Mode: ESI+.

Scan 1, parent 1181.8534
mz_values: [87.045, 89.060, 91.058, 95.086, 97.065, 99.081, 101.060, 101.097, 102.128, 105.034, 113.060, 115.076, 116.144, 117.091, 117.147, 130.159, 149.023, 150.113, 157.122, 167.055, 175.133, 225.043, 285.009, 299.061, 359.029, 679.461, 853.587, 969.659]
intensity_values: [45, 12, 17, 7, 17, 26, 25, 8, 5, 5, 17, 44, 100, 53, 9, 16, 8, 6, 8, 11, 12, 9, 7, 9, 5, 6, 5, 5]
Small ions: 150.113 C6H16NO3+, 130.159 C8H20N+, 116.144 C7H18N+, 89.060 C4H9O2+, 87.045 C4H7O2+. Retention time: 4597 s.

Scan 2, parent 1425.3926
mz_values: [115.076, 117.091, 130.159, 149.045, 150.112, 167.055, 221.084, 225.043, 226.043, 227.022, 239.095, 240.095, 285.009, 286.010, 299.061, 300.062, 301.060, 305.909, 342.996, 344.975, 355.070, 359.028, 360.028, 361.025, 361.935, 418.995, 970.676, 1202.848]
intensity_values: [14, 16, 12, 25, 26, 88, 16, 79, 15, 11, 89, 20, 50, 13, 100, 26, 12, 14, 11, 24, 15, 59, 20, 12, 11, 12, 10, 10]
Likely siloxane background ion. (p = 0.95). Retention time: 4598 s.

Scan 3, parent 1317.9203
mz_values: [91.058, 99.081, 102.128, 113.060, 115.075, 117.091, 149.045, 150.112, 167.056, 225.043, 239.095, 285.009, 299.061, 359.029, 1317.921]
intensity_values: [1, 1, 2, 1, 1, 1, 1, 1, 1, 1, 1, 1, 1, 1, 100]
Likely siloxane background ion. (p = 0.95). Retention time: 4601 s.

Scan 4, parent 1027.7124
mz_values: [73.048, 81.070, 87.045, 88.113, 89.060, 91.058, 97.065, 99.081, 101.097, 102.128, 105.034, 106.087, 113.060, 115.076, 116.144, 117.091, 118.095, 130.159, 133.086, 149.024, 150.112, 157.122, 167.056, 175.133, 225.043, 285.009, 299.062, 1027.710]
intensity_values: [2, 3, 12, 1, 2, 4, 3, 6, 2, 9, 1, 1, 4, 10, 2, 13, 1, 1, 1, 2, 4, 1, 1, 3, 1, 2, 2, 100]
Best ion formula, uncertain: C51H104NaO18+. (p = 0.50). Retention time: 4601 s.
Assigned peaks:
1027.710 C51H104NaO18+ (precursor)
225.043 C10H9O6+
175.133 C9H19O3+
167.056 C5H11O6+
157.122 C9H17O2+
117.091 C6H13O2+
115.076 C6H11O2+
113.060 C6H9O2+
105.034 C7H5O+
101.097 C6H13O+
99.081 C6H11O+
97.065 C6H9O+
89.060 C4H9O2+
87.045 C4H7O2+
81.070 C6H9+

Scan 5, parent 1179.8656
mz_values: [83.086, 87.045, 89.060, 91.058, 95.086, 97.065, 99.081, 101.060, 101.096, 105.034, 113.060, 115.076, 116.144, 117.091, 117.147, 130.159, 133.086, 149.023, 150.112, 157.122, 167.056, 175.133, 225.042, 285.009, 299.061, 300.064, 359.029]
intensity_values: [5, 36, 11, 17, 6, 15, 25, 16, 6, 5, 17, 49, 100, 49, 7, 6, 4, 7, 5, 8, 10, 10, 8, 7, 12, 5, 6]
Small ions: 150.112 C6H16NO3+, 130.159 C8H20N+, 116.144 C7H18N+, 89.060 C4H9O2+, 87.045 C4H7O2+. Retention time: 4603 s.

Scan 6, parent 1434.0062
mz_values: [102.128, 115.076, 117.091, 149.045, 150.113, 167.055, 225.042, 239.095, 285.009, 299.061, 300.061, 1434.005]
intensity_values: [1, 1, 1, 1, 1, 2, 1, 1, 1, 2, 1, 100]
Likely siloxane background ion. (p = 0.95). Retention time: 4604 s.

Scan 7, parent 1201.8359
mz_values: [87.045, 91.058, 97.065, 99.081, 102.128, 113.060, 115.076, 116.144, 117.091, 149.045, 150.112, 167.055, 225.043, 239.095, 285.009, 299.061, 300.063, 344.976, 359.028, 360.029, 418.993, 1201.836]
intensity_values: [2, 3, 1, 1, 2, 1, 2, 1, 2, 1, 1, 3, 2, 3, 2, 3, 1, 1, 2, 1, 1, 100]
Likely siloxane background ion. (p = 0.95). Retention time: 4606 s.

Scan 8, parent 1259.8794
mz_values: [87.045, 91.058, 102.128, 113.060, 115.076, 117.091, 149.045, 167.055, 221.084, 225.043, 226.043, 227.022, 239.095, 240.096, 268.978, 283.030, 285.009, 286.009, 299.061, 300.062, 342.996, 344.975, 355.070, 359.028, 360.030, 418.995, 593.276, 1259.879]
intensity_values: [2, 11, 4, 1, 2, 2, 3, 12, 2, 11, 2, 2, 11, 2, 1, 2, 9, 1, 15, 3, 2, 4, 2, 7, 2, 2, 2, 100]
Likely siloxane background ion. (p = 0.95). Retention time: 4607 s.

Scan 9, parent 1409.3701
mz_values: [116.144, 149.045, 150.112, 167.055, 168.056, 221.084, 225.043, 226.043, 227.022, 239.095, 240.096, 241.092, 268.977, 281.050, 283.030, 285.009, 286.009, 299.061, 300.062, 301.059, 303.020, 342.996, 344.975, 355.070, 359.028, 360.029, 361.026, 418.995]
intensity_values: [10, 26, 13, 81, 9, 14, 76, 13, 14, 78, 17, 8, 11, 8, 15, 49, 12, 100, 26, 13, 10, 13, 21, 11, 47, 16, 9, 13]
Likely siloxane background ion. (p = 0.95). Retention time: 4612 s.

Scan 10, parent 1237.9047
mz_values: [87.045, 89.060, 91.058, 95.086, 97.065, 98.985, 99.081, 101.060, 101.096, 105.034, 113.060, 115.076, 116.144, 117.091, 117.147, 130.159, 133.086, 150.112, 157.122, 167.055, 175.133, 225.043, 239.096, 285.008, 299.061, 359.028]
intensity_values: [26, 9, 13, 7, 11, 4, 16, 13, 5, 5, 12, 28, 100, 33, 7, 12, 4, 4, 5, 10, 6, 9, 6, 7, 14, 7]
Small ions: 130.159 C8H20N+, 116.144 C7H18N+, 95.086 C7H11+, 89.060 C4H9O2+, 87.045 C4H7O2+. Retention time: 4612 s.

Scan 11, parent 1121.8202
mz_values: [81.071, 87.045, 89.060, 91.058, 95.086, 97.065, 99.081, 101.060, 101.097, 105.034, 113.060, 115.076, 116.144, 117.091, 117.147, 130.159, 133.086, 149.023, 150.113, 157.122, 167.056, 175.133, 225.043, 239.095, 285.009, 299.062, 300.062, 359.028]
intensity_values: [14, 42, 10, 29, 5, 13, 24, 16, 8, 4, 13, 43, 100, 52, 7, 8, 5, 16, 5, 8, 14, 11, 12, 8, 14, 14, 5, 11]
Small ions: 130.159 C8H20N+, 116.144 C7H18N+, 89.060 C4H9O2+, 87.045 C4H7O2+, 81.071 C6H9+. Retention time: 4613 s.

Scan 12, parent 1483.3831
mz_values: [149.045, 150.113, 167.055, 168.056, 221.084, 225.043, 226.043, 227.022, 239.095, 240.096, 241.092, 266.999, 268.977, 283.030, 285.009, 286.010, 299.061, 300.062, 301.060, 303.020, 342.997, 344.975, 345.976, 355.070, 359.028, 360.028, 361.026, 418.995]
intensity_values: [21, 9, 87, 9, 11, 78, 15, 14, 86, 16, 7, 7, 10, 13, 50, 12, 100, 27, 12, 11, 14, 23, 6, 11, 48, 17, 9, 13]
Likely siloxane background ion. (p = 0.95). Retention time: 4614 s.

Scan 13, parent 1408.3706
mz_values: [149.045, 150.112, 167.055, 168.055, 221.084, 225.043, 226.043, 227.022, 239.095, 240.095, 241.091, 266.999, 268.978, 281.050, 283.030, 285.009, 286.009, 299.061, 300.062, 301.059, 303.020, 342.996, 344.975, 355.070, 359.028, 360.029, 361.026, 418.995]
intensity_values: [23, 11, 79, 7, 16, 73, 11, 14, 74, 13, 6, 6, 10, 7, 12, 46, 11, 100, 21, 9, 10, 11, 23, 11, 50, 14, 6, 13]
Likely siloxane background ion. (p = 0.95). Retention time: 4622 s.

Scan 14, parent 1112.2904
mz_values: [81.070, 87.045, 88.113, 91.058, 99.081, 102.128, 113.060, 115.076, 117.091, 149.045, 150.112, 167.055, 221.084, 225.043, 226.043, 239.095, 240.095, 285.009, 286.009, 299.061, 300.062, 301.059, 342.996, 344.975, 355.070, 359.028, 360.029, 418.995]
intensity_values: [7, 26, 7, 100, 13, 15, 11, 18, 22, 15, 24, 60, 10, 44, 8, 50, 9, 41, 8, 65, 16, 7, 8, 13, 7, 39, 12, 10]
Small ions: 150.112 C6H16NO3+, 102.128 C6H16N+, 88.113 C5H14N+, 87.045 C4H7O2+. Retention time: 4624 s.

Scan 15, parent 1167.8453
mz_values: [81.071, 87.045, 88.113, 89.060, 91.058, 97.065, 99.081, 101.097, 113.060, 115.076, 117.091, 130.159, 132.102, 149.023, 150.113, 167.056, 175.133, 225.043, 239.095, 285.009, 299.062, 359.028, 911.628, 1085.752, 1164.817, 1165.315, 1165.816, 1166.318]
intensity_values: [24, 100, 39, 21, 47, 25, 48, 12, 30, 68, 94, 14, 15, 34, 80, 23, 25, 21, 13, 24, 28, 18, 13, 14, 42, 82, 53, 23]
Small ions: 150.113 C6H16NO3+, 130.159 C8H20N+, 89.060 C4H9O2+, 88.113 C5H14N+, 87.045 C4H7O2+, 81.071 C6H9+. Retention time: 4629 s.

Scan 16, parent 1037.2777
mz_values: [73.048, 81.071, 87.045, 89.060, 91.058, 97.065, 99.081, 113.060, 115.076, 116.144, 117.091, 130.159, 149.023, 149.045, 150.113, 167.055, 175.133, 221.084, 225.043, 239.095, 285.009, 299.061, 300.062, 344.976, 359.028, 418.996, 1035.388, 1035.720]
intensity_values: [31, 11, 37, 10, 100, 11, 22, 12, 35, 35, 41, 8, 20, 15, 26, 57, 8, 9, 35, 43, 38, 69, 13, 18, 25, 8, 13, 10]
Likely siloxane background ion. (p = 0.95). Retention time: 4629 s.

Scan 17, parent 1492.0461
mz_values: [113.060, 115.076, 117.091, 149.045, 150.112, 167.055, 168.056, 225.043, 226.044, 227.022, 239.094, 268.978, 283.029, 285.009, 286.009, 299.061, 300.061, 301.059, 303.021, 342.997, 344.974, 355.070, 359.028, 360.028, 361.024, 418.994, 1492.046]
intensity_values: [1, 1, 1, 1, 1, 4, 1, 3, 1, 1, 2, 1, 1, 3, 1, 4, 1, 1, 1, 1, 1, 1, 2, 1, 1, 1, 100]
Likely siloxane background ion. (p = 0.95). Retention time: 4630 s.

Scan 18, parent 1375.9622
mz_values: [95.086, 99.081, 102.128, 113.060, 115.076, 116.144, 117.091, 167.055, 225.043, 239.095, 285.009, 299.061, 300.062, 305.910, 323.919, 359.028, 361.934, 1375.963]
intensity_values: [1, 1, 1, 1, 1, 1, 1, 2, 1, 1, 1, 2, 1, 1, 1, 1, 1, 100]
Likely siloxane background ion. (p = 0.95). Retention time: 4630 s.

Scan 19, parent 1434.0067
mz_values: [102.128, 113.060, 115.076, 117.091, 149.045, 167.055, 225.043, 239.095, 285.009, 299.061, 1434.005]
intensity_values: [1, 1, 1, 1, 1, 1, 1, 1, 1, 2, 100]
Likely siloxane background ion. (p = 0.95). Retention time: 4636 s.

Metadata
Species: Theonella swinhoei
Acquired on: Q Exactive
Sample metadata: strain: yellow chemotype
Dataset: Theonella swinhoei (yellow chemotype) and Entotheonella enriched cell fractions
